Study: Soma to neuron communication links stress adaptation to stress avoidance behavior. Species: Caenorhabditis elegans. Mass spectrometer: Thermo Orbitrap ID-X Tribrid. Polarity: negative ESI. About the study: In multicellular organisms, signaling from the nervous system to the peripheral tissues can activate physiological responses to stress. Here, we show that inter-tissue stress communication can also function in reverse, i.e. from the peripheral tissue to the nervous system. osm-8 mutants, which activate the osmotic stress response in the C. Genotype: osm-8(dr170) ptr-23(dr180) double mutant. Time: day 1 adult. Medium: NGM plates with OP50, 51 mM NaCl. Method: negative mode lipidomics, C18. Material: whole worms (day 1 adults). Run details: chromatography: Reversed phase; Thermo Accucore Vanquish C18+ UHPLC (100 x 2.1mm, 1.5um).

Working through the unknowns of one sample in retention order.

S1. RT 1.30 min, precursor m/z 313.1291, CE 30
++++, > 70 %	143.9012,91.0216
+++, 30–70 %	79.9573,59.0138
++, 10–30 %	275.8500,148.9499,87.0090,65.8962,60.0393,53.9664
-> Tentative composition C15H21O7-. This scan alone may not settle the call. Much of the strong signal is not assigned to this ion. The spectrum may be mixed.

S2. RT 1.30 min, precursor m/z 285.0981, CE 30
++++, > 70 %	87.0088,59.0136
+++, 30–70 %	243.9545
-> Tentative composition C13H17O7-. (p = 0.64) The spectrum may be mixed.
Peak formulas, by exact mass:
- 59.0136 = C2H3O2-
- 87.0088 = C3H3O3-

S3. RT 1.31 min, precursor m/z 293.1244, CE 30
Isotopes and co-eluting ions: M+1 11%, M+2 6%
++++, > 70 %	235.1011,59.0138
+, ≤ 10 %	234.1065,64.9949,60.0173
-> Tentative composition C12H21O8-. Another ion of the same compound would help confirm this. (p = 0.69).
Peak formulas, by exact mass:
- 59.0138 = C2H3O2-
